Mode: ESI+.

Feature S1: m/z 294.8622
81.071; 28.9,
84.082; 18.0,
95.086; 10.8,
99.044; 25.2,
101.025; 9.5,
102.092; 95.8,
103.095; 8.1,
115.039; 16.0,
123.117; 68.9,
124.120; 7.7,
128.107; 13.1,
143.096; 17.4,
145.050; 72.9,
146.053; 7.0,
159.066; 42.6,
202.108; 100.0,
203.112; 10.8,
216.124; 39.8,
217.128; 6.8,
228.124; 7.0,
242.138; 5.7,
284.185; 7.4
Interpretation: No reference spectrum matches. No formula scored well. Small ions: 84.082 C5H10N+, 81.071 C6H9+. Often a marker: 84.082 (lysine or pipecolate immonium); isomers are possible. Elutes at 3.1 min.

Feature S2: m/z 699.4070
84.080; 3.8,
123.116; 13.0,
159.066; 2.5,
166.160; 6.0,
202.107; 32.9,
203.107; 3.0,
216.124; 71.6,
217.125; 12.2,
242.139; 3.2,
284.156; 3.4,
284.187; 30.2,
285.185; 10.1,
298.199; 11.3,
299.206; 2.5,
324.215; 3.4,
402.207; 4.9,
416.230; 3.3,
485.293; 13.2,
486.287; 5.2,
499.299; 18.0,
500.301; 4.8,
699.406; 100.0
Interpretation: Tentative composition C36H55N6O8+. Another ion of the same compound would help confirm this. Elutes at 3.2 min.
Peak assignments: 84.080 C5H10N+; 123.116 C9H15+; 166.160 C11H20N+; 203.107 C13H15O2+; 284.156 C8H22N5O6+; 285.185 C19H25O2+; 298.199 C11H28N3O6+; 402.207 C26H28NO3+; 485.293 C29H41O6+; 486.287 C28H40NO6+; 499.299 C25H43N2O8+; 699.406 precursor

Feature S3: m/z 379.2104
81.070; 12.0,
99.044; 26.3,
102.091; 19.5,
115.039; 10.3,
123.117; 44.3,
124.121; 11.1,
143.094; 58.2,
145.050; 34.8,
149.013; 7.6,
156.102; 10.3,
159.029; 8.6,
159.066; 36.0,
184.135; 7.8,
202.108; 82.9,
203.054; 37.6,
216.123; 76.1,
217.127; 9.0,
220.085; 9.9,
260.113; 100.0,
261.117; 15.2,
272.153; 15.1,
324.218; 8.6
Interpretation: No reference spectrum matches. No formula scored well. Small ions: 123.117 C9H15+, 115.039 C5H7O3+, 81.070 C6H9+. Elutes at 3.3 min.

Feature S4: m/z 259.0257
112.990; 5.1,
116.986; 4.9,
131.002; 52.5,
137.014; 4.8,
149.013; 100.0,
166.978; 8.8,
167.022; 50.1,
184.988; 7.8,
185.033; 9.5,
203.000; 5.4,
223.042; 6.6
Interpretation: Reads as metal adduct ion. Elutes at 3.4 min.

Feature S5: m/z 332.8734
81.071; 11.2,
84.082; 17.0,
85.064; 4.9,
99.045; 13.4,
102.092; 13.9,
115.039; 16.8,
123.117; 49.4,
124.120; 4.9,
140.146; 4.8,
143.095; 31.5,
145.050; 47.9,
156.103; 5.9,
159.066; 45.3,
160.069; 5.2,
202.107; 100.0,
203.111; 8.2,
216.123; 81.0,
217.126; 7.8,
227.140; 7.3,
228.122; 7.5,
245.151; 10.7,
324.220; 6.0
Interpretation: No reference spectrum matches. No formula scored well. Small ions: 123.117 C9H15+, 115.039 C5H7O3+, 84.082 C5H10N+. Often a marker: 84.082 (lysine or pipecolate immonium); isomers are possible. Elutes at 3.5 min.

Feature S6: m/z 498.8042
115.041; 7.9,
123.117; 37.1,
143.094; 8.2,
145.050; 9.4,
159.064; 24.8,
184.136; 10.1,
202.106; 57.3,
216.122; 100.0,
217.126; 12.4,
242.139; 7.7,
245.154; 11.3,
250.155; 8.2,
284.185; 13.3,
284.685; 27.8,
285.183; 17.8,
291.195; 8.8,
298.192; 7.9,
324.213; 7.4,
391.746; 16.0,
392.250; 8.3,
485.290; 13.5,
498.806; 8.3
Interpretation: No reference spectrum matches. No formula scored well. Small ions: 123.117 C9H15+. Elutes at 3.5 min.

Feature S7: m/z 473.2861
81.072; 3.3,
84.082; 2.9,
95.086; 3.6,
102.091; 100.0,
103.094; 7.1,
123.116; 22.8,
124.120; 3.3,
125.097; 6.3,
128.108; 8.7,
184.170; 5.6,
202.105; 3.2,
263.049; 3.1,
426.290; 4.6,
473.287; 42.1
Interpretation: Tentative composition C23H41N2O8+. Elutes at 3.8 min.
Peak assignments: 102.091 C5H12NO+; 123.116 C9H15+; 125.097 C8H13O+; 184.170 C11H22NO+; 473.287 precursor

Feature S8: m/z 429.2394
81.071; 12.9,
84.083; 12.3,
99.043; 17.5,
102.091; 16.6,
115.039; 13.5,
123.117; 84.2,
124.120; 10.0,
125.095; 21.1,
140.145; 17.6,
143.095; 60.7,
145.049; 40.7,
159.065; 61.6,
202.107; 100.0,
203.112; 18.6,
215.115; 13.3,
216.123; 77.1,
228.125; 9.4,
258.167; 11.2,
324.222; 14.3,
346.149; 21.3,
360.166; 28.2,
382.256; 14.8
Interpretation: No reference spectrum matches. No formula scored well. Small ions: 123.117 C9H15+, 81.071 C6H9+. Elutes at 3.8 min.

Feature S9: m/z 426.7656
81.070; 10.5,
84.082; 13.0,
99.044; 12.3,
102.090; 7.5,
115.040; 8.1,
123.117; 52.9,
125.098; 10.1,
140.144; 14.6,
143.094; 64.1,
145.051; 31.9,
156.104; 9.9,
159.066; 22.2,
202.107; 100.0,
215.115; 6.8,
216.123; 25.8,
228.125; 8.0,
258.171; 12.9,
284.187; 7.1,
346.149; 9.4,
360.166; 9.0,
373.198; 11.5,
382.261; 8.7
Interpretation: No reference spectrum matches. No formula scored well. Small ions: 140.144 C9H18N+, 123.117 C9H15+, 84.082 C5H10N+, 81.070 C6H9+. Elutes at 3.8 min.

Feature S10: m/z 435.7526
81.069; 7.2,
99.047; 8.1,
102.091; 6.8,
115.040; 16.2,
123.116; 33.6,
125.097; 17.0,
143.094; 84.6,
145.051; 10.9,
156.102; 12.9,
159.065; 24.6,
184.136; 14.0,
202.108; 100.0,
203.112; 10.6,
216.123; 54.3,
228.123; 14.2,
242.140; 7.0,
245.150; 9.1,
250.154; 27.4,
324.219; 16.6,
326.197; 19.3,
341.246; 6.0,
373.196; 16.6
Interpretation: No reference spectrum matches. No formula scored well. Small ions: 125.097 C8H13O+, 115.040 C5H7O3+. Elutes at 4.1 min.

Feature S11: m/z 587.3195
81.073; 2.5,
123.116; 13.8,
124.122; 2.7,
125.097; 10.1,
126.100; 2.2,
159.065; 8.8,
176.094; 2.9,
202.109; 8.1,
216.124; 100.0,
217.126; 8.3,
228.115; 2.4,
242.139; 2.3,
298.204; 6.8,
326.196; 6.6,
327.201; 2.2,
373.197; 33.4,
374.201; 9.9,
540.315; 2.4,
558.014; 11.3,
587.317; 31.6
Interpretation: Tentative composition C31H48NaO9+. Another ion of the same compound would help confirm this. Much of the strong signal is not assigned to this ion. Elutes at 4.4 min.

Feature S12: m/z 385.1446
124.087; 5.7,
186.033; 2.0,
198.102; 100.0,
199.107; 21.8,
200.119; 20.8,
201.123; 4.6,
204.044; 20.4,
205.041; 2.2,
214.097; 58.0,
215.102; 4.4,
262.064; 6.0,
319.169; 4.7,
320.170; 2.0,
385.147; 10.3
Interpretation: C18H21N6O2S+; most likely C18H20N6O2S as [M+H]+. No structure assigned. Elutes at 4.5 min.

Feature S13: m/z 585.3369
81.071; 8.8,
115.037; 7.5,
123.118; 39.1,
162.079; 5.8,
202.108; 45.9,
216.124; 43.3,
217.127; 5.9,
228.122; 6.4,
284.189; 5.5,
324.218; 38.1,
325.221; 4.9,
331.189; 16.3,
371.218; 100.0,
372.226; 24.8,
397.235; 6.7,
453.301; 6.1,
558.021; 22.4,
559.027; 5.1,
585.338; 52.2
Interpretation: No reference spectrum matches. No formula scored well. Small ions: 123.118 C9H15+, 81.071 C6H9+. Elutes at 5.2 min.

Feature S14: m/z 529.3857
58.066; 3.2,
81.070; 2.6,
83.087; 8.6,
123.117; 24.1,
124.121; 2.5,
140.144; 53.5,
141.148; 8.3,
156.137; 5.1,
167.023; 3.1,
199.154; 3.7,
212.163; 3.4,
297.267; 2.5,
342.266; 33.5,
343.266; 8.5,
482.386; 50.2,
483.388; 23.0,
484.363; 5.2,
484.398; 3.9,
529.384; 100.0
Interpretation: Tentative composition C28H53N2O7+. Elutes at 5.3 min.
Peak assignments: 58.066 C3H8N+; 81.070 C6H9+; 83.087 C6H11+; 123.117 C9H15+; 140.144 C9H18N+; 156.137 C9H18NO+; 342.266 C19H36NO4+; 484.363 C27H50NO6+ loss of CH3NO; 529.384 precursor

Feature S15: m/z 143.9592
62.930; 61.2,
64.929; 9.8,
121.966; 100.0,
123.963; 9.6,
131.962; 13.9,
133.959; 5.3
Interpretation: Reads as inorganic or metal-containing ion. Elutes at 9.5 min.

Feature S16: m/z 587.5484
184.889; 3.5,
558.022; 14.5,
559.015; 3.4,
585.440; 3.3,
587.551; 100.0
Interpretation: Composition C36H72N2NaO2+; not identified further. Another ion of the same compound would help confirm this. Elutes at 9.7 min.

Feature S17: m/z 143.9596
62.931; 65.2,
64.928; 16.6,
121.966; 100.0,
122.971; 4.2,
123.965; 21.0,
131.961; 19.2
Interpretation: Reads as inorganic or metal-containing ion. Elutes at 10.2 min.

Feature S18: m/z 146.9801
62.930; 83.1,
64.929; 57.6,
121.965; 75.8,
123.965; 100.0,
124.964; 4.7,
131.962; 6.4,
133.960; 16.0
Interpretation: Reads as inorganic or metal-containing ion. Elutes at 10.5 min.

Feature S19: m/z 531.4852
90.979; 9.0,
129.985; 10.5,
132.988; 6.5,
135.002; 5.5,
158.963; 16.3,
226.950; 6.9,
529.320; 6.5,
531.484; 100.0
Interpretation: Composition C32H64N2NaO2+; not identified further. Another ion of the same compound would help confirm this. Elutes at 10.7 min.

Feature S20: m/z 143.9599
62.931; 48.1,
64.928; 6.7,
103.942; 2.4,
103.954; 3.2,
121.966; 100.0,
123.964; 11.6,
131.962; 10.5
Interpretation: Reads as inorganic or metal-containing ion. Elutes at 10.7 min.

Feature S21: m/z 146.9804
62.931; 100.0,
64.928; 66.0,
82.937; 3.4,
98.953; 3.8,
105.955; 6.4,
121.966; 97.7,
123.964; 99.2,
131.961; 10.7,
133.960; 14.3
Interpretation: Reads as inorganic or metal-containing ion. Elutes at 11.6 min.

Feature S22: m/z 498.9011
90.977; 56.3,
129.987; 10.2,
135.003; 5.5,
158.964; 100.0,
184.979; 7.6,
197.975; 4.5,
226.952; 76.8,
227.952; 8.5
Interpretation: Reads as salt cluster ion (C7H3O10F6Na6+). Elutes at 12.0 min.

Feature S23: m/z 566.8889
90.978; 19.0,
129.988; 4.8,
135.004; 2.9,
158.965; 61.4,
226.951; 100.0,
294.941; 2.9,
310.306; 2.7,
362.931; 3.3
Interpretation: Reads as inorganic or metal-containing ion. Elutes at 12.1 min.

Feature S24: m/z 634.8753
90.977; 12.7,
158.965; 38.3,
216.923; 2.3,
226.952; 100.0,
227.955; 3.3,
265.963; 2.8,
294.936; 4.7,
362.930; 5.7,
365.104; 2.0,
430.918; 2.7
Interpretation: Reads as inorganic or metal-containing ion. Elutes at 12.1 min.

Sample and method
Instrument: maXis
Run type: blank
